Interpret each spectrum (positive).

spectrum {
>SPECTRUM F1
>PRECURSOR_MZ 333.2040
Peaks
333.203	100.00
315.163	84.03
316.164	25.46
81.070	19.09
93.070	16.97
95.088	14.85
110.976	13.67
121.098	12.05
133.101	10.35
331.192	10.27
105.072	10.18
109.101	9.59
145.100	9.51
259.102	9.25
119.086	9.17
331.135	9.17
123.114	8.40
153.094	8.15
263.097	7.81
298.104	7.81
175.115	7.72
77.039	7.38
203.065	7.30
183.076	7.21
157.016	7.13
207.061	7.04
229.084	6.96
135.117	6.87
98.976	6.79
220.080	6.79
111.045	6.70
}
Ion formula probably C18H30NaO4+. Elutes at 367 s.

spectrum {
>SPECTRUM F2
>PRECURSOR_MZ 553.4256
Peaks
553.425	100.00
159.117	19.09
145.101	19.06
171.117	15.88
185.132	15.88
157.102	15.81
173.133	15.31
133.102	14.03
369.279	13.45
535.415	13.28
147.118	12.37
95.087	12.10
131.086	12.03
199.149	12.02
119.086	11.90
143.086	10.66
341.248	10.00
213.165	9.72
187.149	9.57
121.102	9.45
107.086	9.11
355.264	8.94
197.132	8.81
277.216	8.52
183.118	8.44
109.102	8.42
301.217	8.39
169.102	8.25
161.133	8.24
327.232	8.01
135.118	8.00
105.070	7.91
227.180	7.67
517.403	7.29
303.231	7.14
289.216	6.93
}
Ion formula probably C36H57O4+. Elutes at 370 s.
Annotated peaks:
95.087 C7H11+
105.070 C8H9+
107.086 C8H11+
109.102 C8H13+
119.086 C9H11+
121.102 C9H13+
131.086 C10H11+
133.102 C10H13+
135.118 C10H15+
143.086 C11H11+
145.101 C11H13+
147.118 C11H15+
157.102 C12H13+
159.117 C12H15+
161.133 C12H17+
169.102 C13H13+
171.117 C13H15+
173.133 C13H17+
183.118 C14H15+
185.132 C14H17+
187.149 C14H19+
197.132 C15H17+
199.149 C15H19+
213.165 C16H21+
227.180 C17H23+
277.216 C18H29O2+
289.216 C19H29O2+
301.217 C20H29O2+
327.232 C22H31O2+
341.248 C23H33O2+
355.264 C24H35O2+
369.279 C25H37O2+
517.403 C36H53O2+
535.415 C36H55O3+
553.425 C36H57O4+ precursor

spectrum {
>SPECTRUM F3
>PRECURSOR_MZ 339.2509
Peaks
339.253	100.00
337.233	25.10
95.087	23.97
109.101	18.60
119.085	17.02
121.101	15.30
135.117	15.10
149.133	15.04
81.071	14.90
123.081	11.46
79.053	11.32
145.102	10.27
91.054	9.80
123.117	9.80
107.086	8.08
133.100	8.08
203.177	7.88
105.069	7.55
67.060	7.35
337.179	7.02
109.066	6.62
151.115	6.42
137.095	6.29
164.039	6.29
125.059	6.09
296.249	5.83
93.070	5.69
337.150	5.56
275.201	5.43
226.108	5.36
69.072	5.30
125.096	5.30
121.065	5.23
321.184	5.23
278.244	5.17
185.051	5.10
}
Composition C18H36NaO4+; not identified further. Elutes at 371 s.
Annotated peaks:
91.054 C7H7+
93.070 C7H9+
95.087 C7H11+
107.086 C8H11+
109.066 C7H9O+
109.101 C8H13+
121.065 C8H9O+
121.101 C9H13+
123.081 C8H11O+
123.117 C9H15+
125.059 C7H9O2+
125.096 C8H13O+
135.117 C10H15+
137.095 C7H14NaO+
145.102 C11H13+
149.133 C11H17+
339.253 C18H36NaO4+ precursor

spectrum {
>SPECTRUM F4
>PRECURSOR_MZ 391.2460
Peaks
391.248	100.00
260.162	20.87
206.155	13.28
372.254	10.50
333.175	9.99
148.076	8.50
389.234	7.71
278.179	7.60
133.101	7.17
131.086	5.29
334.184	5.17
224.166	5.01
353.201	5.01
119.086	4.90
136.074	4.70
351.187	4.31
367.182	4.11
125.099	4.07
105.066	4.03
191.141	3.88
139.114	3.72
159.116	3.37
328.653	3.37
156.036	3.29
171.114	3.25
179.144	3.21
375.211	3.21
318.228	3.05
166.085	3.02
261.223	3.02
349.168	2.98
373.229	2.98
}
Ion formula probably C21H36NaO5+. A better scan would help confirm this. Elutes at 375 s.

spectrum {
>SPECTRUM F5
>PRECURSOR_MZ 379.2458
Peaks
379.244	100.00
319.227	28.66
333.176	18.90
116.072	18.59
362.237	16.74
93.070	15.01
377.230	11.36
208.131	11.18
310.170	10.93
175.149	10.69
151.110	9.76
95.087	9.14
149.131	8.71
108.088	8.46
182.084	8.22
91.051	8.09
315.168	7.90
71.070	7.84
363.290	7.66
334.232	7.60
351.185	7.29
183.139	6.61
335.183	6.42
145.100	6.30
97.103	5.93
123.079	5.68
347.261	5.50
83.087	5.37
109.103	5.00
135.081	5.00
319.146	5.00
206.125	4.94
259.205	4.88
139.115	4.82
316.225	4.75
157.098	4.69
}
Ion formula probably C20H36NaO5+. Elutes at 377 s.

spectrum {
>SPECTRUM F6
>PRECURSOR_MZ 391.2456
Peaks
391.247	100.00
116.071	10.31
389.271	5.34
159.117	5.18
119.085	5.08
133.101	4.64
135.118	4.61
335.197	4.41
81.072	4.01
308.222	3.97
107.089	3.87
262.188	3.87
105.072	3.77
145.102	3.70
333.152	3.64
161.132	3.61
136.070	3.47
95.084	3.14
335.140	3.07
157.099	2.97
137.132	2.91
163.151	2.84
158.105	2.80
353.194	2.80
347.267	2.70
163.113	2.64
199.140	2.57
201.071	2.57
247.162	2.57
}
Ion formula probably C21H36NaO5+. Elutes at 387 s.

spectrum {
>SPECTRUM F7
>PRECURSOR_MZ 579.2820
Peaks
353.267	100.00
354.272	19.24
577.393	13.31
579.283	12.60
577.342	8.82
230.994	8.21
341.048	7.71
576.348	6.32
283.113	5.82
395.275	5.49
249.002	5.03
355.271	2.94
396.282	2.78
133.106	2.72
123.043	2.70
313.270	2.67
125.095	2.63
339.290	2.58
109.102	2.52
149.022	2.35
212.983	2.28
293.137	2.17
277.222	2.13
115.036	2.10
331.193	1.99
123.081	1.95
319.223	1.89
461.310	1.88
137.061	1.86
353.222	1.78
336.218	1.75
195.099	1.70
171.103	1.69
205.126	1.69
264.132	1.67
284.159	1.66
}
Likely the lipid SQMG 16:0 (C25H48O11S, [M+Na]+). Elutes at 394 s.
Annotated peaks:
353.267 C19H38NaO4+
579.283 C25H48NaO11S+ precursor

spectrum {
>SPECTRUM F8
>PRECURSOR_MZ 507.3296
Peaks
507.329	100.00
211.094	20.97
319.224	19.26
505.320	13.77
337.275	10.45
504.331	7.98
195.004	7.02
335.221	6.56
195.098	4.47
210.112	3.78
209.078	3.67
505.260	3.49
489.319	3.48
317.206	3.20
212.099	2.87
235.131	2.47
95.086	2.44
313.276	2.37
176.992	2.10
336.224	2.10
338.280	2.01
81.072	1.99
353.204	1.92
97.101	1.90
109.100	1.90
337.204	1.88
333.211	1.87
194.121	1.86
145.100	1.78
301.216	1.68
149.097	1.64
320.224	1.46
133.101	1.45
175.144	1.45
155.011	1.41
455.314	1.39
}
Ion formula probably C27H48NaO7+. Elutes at 396 s.
Annotated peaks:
95.086 C7H11+
97.101 C7H13+
133.101 C10H13+
149.097 C10H13O+
211.094 C9H16NaO4+
235.131 C12H20NaO3+
301.216 C18H30NaO2+
313.276 C19H37O3+
319.224 C18H32NaO3+
337.204 C19H29O5+
337.275 C21H37O3+
489.319 C27H46NaO6+
507.329 C27H48NaO7+ precursor

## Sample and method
Source given for the study: Rhinoceros
Acquired on: maXis
Preparation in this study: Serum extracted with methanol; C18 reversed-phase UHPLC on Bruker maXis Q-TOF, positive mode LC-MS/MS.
Data set: SD Zoo - Rhino serum - 2020
Tags: Rhino, serum metabolome
Accession: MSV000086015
